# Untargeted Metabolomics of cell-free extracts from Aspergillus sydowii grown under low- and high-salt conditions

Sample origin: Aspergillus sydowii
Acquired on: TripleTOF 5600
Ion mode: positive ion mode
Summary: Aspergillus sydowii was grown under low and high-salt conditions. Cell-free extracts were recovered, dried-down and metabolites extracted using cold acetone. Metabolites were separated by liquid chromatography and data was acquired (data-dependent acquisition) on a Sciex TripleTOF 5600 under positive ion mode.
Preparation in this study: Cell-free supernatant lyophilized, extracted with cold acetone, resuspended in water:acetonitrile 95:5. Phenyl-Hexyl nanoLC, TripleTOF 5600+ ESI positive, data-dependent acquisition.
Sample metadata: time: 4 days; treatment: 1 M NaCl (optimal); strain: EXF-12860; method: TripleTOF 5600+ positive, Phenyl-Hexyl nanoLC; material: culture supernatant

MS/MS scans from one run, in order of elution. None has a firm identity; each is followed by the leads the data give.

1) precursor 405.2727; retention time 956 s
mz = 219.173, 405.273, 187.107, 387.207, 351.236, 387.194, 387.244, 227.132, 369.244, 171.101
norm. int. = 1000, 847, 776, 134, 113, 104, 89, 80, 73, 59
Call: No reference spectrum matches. Ranked ion formulas (unconfirmed): C23H37N2O4+ 0.10.

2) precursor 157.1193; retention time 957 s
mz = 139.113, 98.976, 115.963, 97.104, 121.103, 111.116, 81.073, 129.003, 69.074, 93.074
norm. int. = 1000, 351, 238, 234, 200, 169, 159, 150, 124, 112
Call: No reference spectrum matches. No formula scored well. By mass alone: 111.116 C8H15+.

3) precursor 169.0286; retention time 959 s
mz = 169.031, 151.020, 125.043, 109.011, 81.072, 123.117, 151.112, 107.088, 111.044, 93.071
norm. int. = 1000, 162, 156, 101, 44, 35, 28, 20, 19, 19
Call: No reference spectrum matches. No formula scored well.

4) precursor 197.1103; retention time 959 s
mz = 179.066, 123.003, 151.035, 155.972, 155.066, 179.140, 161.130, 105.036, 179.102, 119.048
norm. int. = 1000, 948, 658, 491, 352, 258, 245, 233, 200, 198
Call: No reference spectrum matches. No formula scored well. Precursor loses H2O to 179.102.

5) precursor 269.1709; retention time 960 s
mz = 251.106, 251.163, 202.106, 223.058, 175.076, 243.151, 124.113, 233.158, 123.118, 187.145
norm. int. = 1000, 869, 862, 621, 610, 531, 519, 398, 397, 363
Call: Best ion formula, uncertain: C15H25O4+. This scan alone may not settle the call.

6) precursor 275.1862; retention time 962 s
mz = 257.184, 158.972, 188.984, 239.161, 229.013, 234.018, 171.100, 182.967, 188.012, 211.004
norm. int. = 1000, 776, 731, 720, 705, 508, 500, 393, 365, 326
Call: Best ion formula, uncertain: C14H27O5+. This ion alone may not settle the call.

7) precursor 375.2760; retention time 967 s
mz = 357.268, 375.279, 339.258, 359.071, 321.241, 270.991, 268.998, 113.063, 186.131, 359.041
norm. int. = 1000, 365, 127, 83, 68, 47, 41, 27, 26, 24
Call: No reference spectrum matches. Ranked ion formulas (unconfirmed): C21H35N4O2+ 0.23. Precursor loses H2O to 357.268, 2 H2O to 339.258.

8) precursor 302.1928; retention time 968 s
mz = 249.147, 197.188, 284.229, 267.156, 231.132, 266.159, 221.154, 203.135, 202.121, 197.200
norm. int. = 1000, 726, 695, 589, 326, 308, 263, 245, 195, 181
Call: Best ion formula, uncertain: C15H28NO5+. This ion alone may not settle the call.

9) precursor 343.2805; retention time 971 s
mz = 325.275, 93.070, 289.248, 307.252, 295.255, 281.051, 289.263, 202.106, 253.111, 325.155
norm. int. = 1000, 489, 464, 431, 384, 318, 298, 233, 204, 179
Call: Best ion formula, uncertain: C20H39O4+. This scan alone may not settle the call.

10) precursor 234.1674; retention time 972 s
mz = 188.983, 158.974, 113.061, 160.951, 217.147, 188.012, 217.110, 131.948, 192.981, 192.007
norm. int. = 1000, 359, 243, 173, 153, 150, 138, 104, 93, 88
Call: Best ion formula, uncertain: C11H24NO4+. This scan alone may not settle the call. Much of the strong signal is not assigned to this ion.

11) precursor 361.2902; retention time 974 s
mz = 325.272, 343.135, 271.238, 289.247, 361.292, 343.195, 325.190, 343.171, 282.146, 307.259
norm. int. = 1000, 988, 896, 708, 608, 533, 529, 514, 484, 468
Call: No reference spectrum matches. No formula scored well. Precursor loses 2 H2O to 325.272, 3 H2O to 307.259.

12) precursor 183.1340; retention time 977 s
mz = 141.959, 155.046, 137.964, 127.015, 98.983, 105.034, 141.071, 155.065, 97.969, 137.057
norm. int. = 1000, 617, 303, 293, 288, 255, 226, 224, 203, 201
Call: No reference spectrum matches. No formula scored well.

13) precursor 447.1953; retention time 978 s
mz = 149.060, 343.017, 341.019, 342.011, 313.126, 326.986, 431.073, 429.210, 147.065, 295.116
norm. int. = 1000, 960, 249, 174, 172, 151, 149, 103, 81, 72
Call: Best ion formula, uncertain: C24H31O8+. This scan alone may not settle the call.

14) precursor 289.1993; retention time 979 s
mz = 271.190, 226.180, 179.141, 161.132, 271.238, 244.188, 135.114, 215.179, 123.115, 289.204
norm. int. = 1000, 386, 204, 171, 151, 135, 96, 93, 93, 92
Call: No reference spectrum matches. No formula scored well. Precursor loses H2O to 271.190.

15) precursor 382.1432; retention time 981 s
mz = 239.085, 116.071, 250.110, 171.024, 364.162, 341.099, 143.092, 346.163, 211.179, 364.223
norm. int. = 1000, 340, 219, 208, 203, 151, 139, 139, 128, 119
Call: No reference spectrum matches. No formula scored well. By mass alone: 116.071 C5H10NO2+.

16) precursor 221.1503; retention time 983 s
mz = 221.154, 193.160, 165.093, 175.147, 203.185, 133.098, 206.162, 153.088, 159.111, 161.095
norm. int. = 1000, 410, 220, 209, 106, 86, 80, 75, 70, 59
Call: Best ion formula, uncertain: C14H21O2+. Estimated probability 0.82.
Peak formulas, by exact mass: 161.095: C11H13O+ (C3H8O lost); 165.093: C10H13O2+ (C4H8 lost); 175.147: C13H19+ (CH2O2 lost); 193.160: C13H21O+ (CO lost); 221.154: precursor

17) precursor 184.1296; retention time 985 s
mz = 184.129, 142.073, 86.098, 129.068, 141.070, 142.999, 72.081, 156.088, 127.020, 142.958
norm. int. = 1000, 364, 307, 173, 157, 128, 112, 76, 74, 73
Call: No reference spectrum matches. No formula scored well. By mass alone: 72.081 C4H10N+.

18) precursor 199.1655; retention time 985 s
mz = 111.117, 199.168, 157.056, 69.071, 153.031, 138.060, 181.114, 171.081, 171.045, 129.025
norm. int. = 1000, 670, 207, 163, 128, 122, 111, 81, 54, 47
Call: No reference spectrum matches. No formula scored well.

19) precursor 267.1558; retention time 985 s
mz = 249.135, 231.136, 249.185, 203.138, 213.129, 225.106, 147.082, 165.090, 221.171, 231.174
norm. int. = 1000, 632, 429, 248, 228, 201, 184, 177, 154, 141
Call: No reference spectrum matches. No formula scored well. Precursor loses 2 H2O to 231.136.

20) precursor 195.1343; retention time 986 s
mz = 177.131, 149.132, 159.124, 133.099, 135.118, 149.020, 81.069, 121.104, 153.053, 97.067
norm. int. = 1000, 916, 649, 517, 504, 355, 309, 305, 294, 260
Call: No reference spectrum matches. No formula scored well.

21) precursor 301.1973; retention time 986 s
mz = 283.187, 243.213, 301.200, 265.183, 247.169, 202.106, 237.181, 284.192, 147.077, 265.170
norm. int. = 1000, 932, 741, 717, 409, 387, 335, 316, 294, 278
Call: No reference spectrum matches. No formula scored well. Precursor loses H2O to 283.187, CH2O2 + H2O to 237.181.

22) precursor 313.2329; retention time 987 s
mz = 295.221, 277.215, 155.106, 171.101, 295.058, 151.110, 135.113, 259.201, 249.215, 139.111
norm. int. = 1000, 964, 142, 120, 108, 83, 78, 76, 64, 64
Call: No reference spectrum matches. No formula scored well. Precursor loses H2O to 295.221.

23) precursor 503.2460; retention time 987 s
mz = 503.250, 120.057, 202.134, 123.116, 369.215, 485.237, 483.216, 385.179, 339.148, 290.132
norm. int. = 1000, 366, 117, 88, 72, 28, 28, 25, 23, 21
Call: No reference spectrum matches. Ranked ion formulas (unconfirmed): C29H35N4O2S+ 0.11.

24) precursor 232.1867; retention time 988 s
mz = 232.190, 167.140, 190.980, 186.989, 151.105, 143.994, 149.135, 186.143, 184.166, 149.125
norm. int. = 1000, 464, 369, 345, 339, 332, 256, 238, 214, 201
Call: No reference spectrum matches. No formula scored well.

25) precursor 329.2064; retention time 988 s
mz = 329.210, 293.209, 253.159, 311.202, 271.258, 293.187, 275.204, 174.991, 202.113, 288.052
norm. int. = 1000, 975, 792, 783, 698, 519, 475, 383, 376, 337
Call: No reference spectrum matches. No formula scored well. Precursor loses 2 H2O to 293.187.

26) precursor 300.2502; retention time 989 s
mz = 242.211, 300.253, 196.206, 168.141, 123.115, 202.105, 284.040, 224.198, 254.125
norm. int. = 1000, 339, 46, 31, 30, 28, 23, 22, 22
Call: Best ion formula, uncertain: C17H34NO3+. This scan alone may not settle the call. Estimated probability 0.65.
Peak formulas, by exact mass: 196.206: C13H26N+ (C4H8O3 lost); 242.211: C14H28NO2+ (C3H6O lost); 300.253: precursor

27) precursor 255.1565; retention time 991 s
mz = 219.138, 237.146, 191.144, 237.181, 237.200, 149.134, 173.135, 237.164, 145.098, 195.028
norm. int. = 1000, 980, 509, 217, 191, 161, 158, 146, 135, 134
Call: Best ion formula, uncertain: C14H23O4+. Estimated probability 0.57.
Peak formulas, by exact mass: 149.134: C11H17+ (C3H6O4 lost); 191.144: C13H19O+ (CH2O2 + H2O lost); 219.138: C14H19O2+ (2 H2O lost)

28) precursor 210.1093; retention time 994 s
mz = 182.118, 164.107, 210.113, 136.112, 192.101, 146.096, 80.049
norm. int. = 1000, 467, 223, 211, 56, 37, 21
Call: C11H16NO3+; most likely C11H15NO3 as [M+H]+. No structure assigned. Estimated probability 0.75.
Peak formulas, by exact mass: 136.112: C9H14N+ (C2H2O3 lost); 164.107: C10H14NO+ (CH2O2 lost); 182.118: C10H16NO2+ (CO lost); 192.101: C11H14NO2+ (H2O lost); 210.113: precursor

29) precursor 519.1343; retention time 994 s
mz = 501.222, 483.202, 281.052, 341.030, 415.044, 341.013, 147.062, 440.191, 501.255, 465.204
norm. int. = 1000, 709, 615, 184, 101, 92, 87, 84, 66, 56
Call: Likely siloxane background ion. This scan alone may not settle the call. Estimated probability 0.85.

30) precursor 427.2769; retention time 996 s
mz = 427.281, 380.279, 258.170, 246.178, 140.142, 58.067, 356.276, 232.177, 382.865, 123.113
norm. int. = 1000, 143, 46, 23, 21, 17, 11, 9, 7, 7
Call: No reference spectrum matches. No formula scored well. By mass alone: 140.142 C9H18N+, 58.067 C3H8N+.

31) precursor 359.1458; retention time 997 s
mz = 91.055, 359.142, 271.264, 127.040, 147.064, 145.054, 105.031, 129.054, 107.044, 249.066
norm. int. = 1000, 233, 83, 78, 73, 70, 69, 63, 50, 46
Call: C20H23O6+; most likely C20H22O6 as [M+H]+. No structure assigned. This scan alone may not settle the call. Estimated probability 0.75.
Peak formulas, by exact mass: 91.055: C7H7+; 127.040: C6H7O3+; 129.054: C6H9O3+; 147.064: C6H11O4+
Candidates for C20H22O6 [M+H]+, with the chance of each: OCC(O)C1OC(c2ccccc2)OC2COC(c3ccccc3)OC21, p=0.24; OCC1OC(c2ccccc2)OC2C(CO)OC(c3ccccc3)OC12, p=0.09; OC1C(OCc2ccccc2)OC2COC(c3ccccc3)OC2C1O, p=0.08; OC1OC2COC(c3ccccc3)OC2C(OCc2ccccc2)C1O, p=0.04; OCC1OC(c2ccccc2)OC2C(O)COC(c3ccccc3)OC12, p=0.04; other, p=0.51

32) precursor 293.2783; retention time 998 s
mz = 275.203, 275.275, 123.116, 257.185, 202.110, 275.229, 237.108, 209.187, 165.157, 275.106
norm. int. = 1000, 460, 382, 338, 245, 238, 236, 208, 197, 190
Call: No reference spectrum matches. No formula scored well.

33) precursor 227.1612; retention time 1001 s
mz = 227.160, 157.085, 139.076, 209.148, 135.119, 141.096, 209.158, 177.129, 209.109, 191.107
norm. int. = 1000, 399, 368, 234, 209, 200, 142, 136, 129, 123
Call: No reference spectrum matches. No formula scored well.

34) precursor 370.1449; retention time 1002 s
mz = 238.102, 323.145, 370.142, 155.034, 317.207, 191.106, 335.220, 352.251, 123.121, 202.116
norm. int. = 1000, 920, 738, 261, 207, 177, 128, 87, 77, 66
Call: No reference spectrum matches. Ranked ion formulas (unconfirmed): C21H21FNO4+ 0.14. Precursor loses C5H8O4 to 238.102.
